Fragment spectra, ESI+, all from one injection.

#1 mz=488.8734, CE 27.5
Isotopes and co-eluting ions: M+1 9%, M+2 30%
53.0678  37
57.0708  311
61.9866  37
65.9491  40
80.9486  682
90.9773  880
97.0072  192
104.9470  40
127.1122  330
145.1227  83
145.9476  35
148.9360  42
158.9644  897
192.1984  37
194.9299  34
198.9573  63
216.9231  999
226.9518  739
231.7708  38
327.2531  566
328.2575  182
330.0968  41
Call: Likely inorganic or metal-containing ion. Eluted at 7.0 min.

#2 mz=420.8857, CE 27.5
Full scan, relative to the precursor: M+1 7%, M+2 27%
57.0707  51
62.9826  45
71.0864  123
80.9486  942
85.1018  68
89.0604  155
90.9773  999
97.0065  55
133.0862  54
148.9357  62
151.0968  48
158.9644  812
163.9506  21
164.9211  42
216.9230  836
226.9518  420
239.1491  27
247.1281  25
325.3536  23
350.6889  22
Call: Likely inorganic or metal-containing ion. Eluted at 7.0 min.

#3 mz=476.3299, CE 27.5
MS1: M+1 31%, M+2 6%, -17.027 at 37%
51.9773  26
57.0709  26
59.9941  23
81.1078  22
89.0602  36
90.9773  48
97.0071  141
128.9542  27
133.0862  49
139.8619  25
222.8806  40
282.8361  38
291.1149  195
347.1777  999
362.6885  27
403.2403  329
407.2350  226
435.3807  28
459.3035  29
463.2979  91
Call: Ion formula probably C28H47NO3P+. This ion alone may not settle the call. Eluted at 7.0 min.
Assigned peaks: 291.1149 = C16H20O3P+; 347.1777 = C20H28O3P+; 403.2403 = C24H36O3P+ (C4H11N lost)

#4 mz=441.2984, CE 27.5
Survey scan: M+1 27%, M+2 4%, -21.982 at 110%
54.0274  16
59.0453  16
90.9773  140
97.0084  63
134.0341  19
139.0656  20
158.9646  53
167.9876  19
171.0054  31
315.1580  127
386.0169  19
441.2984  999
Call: Composition C26H42NaO4+; not identified further. Eluted at 7.0 min.

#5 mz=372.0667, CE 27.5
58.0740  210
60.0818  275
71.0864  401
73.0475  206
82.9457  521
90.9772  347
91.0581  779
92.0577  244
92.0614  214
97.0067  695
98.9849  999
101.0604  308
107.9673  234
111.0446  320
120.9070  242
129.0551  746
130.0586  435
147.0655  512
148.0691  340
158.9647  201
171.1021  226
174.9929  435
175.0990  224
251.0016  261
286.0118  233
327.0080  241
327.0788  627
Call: Fragments with one fitting formula: 171.1021 C9H15O3+, 147.0655 C6H11O4+, 129.0551 C6H9O3+, 111.0446 C6H7O2+, 101.0604 C5H9O2+. The spectrum may be mixed. Eluted at 7.0 min.

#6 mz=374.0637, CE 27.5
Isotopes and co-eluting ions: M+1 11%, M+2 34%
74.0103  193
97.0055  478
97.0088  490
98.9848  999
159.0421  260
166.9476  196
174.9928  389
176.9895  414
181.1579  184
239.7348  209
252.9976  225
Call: Likely inorganic or metal-containing ion. A better scan would help confirm this. Eluted at 7.0 min.

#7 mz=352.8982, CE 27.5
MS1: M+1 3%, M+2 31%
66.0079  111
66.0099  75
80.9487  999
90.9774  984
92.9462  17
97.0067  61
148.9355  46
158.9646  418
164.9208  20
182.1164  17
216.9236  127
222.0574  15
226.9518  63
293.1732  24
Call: Likely inorganic or metal-containing ion. Eluted at 7.0 min.

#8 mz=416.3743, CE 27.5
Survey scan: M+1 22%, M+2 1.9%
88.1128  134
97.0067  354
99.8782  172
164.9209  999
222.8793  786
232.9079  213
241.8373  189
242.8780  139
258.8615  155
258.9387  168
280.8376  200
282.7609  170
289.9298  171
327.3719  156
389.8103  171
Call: Ion formula probably C24H50NO4+. A better scan would help confirm this. Some main peaks are unassigned, so the spectrum may be mixed. Eluted at 7.0 min.

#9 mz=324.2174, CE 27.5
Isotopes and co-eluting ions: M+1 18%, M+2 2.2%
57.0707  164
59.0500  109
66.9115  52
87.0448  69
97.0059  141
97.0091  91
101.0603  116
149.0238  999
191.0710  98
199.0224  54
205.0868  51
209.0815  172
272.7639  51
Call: Ion C18H30NO4+, likely [M+NH4]+ of C18H26O4; structure open. Eluted at 7.0 min.
Assigned peaks: 57.0707 = C4H9+; 59.0500 = C3H7O+; 87.0448 = C4H7O2+; 101.0603 = C5H9O2+; 149.0238 = C8H5O3+; 209.0815 = C11H13O4+
Structure candidates for C18H26O4 [M+NH4]+, most likely first: 2-O-heptyl 1-O-propyl benzene-1,2-dicarboxylate, CCCCCCCOC(=O)c1ccccc1C(=O)OCCC 0.16; CCCOC(=O)c1ccccc1C(=O)OC(C(C)C)C(C)C 0.06; 4-O-heptyl 1-O-propyl benzene-1,4-dicarboxylate, CCCCCCCOC(=O)c1ccc(C(=O)OCCC)cc1 0.05; 3-O-heptyl 1-O-propyl benzene-1,3-dicarboxylate, CCCCCCCOC(=O)c1cccc(C(=O)OCCC)c1 0.03; other 0.70

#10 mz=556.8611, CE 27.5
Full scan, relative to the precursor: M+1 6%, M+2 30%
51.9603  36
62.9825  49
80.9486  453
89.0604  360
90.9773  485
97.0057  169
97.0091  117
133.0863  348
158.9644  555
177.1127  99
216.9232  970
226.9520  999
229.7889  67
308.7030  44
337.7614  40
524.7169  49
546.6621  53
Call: Likely inorganic or metal-containing ion. Eluted at 7.0 min.

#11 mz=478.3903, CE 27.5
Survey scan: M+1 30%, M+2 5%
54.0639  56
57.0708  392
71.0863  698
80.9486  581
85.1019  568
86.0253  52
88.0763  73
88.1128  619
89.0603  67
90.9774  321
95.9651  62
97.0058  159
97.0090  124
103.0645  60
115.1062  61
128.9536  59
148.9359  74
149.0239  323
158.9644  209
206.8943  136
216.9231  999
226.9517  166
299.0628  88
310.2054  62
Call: Ion formula probably C29H52NO4+. A better scan would help confirm this. Some main peaks are unassigned, so the spectrum may be mixed. Eluted at 7.0 min.

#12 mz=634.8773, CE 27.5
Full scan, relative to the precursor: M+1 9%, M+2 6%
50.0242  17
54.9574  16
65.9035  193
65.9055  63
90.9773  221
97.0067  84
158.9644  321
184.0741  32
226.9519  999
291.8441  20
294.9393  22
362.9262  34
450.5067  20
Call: Likely inorganic or metal-containing ion. Eluted at 7.1 min.

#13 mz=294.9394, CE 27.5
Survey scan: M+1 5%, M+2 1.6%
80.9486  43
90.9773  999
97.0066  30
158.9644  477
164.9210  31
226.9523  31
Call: Likely inorganic or metal-containing ion. Eluted at 7.0 min.

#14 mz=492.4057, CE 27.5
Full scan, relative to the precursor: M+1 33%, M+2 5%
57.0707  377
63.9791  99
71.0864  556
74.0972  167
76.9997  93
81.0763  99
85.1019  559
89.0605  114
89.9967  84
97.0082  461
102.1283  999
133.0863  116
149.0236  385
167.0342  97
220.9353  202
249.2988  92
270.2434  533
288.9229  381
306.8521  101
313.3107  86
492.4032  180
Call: Composition C30H54NO4+; not identified further. A better scan would help confirm this. Eluted at 7.0 min.
Assigned peaks: 57.0707 = C4H9+; 71.0864 = C5H11+; 85.1019 = C6H13+; 149.0236 = C8H5O3+; 167.0342 = C8H7O4+; 270.2434 = C16H32NO2+; 313.3107 = C20H41O2+; 492.4032 = C30H54NO4+ precursor

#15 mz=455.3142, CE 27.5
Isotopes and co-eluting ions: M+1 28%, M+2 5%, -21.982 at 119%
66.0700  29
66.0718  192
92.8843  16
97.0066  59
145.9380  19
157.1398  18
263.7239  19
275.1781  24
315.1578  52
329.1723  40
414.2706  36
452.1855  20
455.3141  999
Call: Composition C27H44NaO4+; not identified further. A better scan would help confirm this. Eluted at 7.0 min.

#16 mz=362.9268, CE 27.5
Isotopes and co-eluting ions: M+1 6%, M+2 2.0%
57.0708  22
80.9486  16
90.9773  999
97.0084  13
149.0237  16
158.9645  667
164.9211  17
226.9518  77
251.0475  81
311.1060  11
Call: Likely salt cluster ion: C5H5O10Na6+. Eluted at 7.0 min.

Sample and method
Organism or sample type: Homo sapiens
Mass spectrometer: Thermo Q Exactive Orbitrap
Preparation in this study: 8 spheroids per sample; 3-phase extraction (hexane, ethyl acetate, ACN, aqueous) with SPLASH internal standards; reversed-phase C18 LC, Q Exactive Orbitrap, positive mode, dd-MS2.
Strain: TERT-hWA
Time: day 19
Method: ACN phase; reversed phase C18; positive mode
Treatment: adipogenic differentiation cocktail
Material: Adipocyte spheroids
Extract: ACN phase
Study: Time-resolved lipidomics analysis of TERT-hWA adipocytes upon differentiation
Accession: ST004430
